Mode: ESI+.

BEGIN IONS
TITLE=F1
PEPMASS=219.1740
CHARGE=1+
55.0544 74 C4H7+
57.0705 999 C4H9+
115.0059 144
119.0862 71 C9H11+
135.1144 109
159.1137 81
161.1328 154 C12H17+
187.1310 77
203.1440 83
219.1730 252 C15H23O+ (precursor)
END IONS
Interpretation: Tentative composition C15H23O+. The call may need more than this one scan.
Ranked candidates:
- 12% C=C1C=C(C(C)(C)C)C(=O)C(C(C)(C)C)=C1 as [M+H]+
- 8% 3,5-Di-tert-butyl-4-hydroxybenzyl alcohol, CC(C)(C)c1cc(CO)cc(C(C)(C)C)c1O as [M+H-H2O]+
- 6% 3,5-Di-tert-butylbenzaldehyde, CC(C)(C)c1cc(C=O)cc(C(C)(C)C)c1 as [M+H]+
- 74% other

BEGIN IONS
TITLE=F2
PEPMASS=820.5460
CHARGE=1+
43.0416 43
86.0966 86 C5H12N+
197.1102 23
391.2827 20
619.4650 29
637.4785 42
719.4993 24
761.4742 168 C41H71NaO9P+
762.4683 38 C40H70NNaO9P+
820.5441 999 C44H80NNaO9P+ (precursor)
END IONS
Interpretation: Likely formula C44H80NO9P ([M+Na]+, ion C44H80NNaO9P+).

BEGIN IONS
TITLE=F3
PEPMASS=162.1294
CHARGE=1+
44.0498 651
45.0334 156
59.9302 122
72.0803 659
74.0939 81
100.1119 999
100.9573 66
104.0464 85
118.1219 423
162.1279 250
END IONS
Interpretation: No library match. No formula scored well. Fragments with one fitting formula: 100.1119 C6H14N+, 72.0803 C4H10N+, 44.0498 C2H6N+.

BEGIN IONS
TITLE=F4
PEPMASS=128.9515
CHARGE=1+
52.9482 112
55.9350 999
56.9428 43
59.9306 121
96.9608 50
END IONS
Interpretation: Reads as inorganic or metal-containing ion.

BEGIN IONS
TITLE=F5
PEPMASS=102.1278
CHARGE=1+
41.0387 186 C3H5+
44.0502 105 C2H6N+
46.0293 203
46.0659 417 C2H8N+
57.0695 103 C4H9+
58.0652 999 C3H8N+
73.9386 135
74.0969 480 C4H12N+
83.9310 67
102.1278 774 C6H16N+ (precursor)
END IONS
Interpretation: Likely Triethylamine, CCN(CC)CC (C6H15N, [M+H]+).
Ranked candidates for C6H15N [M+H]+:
- 79% Triethylamine, CCN(CC)CC
- 21% other

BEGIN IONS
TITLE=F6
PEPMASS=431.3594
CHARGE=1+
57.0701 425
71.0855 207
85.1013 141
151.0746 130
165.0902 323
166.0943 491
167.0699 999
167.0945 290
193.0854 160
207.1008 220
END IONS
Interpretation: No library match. No formula scored well. Fragments with one fitting formula: 85.1013 C6H13+, 71.0855 C5H11+, 57.0701 C4H9+.

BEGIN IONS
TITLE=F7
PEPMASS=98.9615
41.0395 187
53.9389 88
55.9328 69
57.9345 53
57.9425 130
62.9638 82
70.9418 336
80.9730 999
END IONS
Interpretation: Reads as inorganic or metal-containing ion.

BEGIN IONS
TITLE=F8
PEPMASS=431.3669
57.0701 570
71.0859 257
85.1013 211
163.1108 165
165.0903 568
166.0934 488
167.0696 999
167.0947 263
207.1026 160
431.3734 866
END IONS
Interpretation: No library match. No formula scored well. Fragments with one fitting formula: 85.1013 C6H13+, 71.0859 C5H11+, 57.0701 C4H9+.

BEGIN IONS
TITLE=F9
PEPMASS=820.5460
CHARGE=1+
86.0968 58 C5H12N+
90.9756 17
146.9805 15 C2H5NaO4P+
313.2724 20 C19H37O3+
353.2975 14
637.4786 52
761.4703 146 C41H71NaO9P+
762.4742 28
762.4948 22
820.5444 999 C44H80NNaO9P+ (precursor)
END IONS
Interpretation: Likely formula C44H80NO9P ([M+Na]+, ion C44H80NNaO9P+).

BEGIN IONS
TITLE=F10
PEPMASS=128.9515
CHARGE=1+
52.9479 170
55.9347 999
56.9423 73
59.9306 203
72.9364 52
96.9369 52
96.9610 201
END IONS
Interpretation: Reads as inorganic or metal-containing ion.

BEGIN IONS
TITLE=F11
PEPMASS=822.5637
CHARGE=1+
184.0722 639 C5H15NO4P+
804.5511 999 C46H79NO8P+
805.5548 167
822.5585 393 C46H81NO9P+ (precursor)
END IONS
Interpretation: Probably PC 38:6;O, C46H80NO9P, as [M+H]+.

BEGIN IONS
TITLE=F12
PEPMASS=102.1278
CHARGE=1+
41.0391 103 C3H5+
44.0496 113 C2H6N+
46.0291 72
46.0656 718 C2H8N+
57.0695 105 C4H9+
58.0653 999 C3H8N+
72.0808 243 C4H10N+
74.0971 399 C4H12N+
102.1275 492 C6H16N+ (precursor)
END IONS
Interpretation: Likely Triethylamine, CCN(CC)CC (C6H15N, [M+H]+). Likely class: Organonitrogen compounds.
Ranked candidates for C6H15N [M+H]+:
- 80% Triethylamine, CCN(CC)CC
- 20% other

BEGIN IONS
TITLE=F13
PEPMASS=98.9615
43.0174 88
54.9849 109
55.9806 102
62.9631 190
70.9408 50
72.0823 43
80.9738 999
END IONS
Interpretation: Reads as inorganic or metal-containing ion.

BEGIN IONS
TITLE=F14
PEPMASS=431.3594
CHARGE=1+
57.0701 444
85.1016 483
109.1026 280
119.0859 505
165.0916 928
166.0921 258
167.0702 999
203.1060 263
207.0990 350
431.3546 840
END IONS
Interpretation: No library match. No formula scored well. Fragments with one fitting formula: 165.0916 C10H13O2+, 119.0859 C9H11+, 85.1016 C6H13+, 57.0701 C4H9+.

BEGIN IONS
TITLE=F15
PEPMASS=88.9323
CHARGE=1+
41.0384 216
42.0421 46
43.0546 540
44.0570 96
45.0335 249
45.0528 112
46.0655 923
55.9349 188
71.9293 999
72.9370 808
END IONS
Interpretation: Likely iron adduct ion: FeHO2+.

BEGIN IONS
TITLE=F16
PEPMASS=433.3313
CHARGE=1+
43.0542 159 C3H7+
57.0703 619 C4H9+
58.0736 89
71.0862 999 C5H11+
85.1012 839 C6H13+
108.0459 70
149.0222 470 C8H5O3+
168.0730 129
296.9487 68
369.7913 77
END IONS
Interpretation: Likely formula C27H44O4 ([M+H]+, ion C27H45O4+). Likely class: Benzene and substituted derivatives.
Ranked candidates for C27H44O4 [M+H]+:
- 14% CC(C)CCCCCCCOC(=O)c1ccccc1C(=O)OCCCCCCC(C)C
- 9% 2-O-decyl 1-O-nonyl benzene-1,2-dicarboxylate, CCCCCCCCCCOC(=O)c1ccccc1C(=O)OCCCCCCCCC
- 77% other

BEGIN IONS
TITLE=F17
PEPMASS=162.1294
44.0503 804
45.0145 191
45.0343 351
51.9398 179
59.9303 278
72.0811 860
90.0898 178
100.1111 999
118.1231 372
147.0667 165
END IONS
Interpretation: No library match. No formula scored well. Fragments with one fitting formula: 100.1111 C6H14N+, 72.0811 C4H10N+, 44.0503 C2H6N+.

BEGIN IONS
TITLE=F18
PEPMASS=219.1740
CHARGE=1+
57.0701 580 C4H9+
83.0473 101
100.1115 127
133.0977 111
146.1077 153 C11H14+•
173.0465 137
173.0928 118
186.1411 85 C14H18+•
203.1455 185
219.1726 999 C15H23O+ (precursor)
END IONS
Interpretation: Likely formula C15H22O ([M+H]+, ion C15H23O+).

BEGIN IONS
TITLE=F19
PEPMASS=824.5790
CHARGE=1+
64.9780 46
86.0957 54 C5H12N+
184.0722 740 C5H15NO4P+
335.2605 59
806.5670 999 C46H81NO8P+
807.5680 170
818.4819 52
824.5798 175 C46H83NO9P+ (precursor)
END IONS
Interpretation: Probably PC 38:5;O, C46H82NO9P, as [M+H]+.

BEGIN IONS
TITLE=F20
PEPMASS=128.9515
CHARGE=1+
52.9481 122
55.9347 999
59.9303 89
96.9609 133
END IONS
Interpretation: Reads as inorganic or metal-containing ion.

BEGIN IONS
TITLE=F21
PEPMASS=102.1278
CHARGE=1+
41.0392 75 C3H5+
44.0501 142 C2H6N+
46.0294 109
46.0652 921 C2H8N+
57.0696 104 C4H9+
58.0656 913 C3H8N+
72.0806 479 C4H10N+
73.9372 88
74.0967 865 C4H12N+
102.1272 999 C6H16N+ (precursor)
END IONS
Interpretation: Likely Triethylamine, CCN(CC)CC (C6H15N, [M+H]+).
Ranked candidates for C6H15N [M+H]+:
- 80% Triethylamine, CCN(CC)CC
- 20% other

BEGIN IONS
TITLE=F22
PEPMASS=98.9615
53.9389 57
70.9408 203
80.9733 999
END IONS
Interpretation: Reads as inorganic or metal-containing ion.

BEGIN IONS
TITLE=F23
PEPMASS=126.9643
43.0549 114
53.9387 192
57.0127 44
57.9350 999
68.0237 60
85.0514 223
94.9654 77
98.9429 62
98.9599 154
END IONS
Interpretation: Reads as inorganic or metal-containing ion.

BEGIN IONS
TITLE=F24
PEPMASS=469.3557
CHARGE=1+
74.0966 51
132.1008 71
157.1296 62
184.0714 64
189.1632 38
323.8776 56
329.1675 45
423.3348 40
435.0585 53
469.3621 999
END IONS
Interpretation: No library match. No formula scored well. Fragments with one fitting formula: 74.0966 C4H12N+.

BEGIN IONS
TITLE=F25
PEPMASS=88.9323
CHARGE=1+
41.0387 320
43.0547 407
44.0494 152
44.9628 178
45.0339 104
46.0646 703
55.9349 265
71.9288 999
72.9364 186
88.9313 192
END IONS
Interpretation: Likely iron adduct ion: FeHO2+.

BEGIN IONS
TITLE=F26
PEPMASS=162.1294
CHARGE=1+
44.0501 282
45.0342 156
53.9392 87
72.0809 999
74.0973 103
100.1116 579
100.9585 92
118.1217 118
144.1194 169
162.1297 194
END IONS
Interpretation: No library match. No formula scored well. Neutral losses: H2O to 144.1194. Fragments with one fitting formula: 100.1116 C6H14N+, 72.0809 C4H10N+, 44.0501 C2H6N+.

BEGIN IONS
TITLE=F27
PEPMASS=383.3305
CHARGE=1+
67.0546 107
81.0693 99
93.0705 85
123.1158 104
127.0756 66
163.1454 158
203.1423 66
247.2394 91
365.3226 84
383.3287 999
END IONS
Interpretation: Tentative composition C27H43O+.

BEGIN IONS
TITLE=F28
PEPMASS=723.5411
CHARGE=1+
86.0966 64 C5H12N+
540.4725 85 C34H63NNaO2+
664.4656 276 C36H68NNaO6P+
665.4709 65
723.5389 999 C39H77N2NaO6P+ (precursor)
END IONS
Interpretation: A weak lead: SM 34:2;O2, C39H77N2O6P, [M+Na]+.

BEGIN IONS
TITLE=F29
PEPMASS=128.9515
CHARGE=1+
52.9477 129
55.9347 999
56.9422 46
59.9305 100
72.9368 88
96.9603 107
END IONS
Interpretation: Reads as inorganic or metal-containing ion.

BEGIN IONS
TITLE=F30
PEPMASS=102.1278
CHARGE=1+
44.0494 101 C2H6N+
46.0291 125
46.0658 864 C2H8N+
56.0499 109
57.0698 78 C4H9+
58.0653 999 C3H8N+
59.0729 94
72.0814 440 C4H10N+
74.0965 581 C4H12N+
102.1271 505 C6H16N+ (precursor)
END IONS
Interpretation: Likely Triethylamine, CCN(CC)CC (C6H15N, [M+H]+).
Ranked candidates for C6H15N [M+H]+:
- 79% Triethylamine, CCN(CC)CC
- 21% other

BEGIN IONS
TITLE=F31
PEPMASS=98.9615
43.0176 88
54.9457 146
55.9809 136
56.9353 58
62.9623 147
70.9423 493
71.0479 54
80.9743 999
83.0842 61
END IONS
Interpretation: Reads as inorganic or metal-containing ion.

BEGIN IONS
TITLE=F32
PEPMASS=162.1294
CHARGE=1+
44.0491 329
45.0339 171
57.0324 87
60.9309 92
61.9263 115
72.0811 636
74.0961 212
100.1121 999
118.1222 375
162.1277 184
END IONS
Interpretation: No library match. No formula scored well. Fragments with one fitting formula: 100.1121 C6H14N+, 74.0961 C4H12N+, 72.0811 C4H10N+, 44.0491 C2H6N+.

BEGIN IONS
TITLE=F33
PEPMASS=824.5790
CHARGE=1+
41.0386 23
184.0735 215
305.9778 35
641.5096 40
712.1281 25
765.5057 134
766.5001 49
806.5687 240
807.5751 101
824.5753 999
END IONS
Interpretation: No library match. No formula scored well. Neutral losses: H2O to 806.5687, C3H9N to 765.5057. Fragments with one fitting formula: 41.0386 C3H5+.

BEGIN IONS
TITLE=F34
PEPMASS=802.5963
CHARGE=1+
184.0723 599 C5H15NO4P+
784.5831 999 C44H83NO8P+
785.5859 210
802.5918 43 C44H85NO9P+ (precursor)
END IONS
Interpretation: Likely formula C44H84NO9P ([M+H]+, ion C44H85NO9P+).

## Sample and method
Source: Homo sapiens
Mass spectrometer: 6545 Q-TOF LC/MS
Dataset: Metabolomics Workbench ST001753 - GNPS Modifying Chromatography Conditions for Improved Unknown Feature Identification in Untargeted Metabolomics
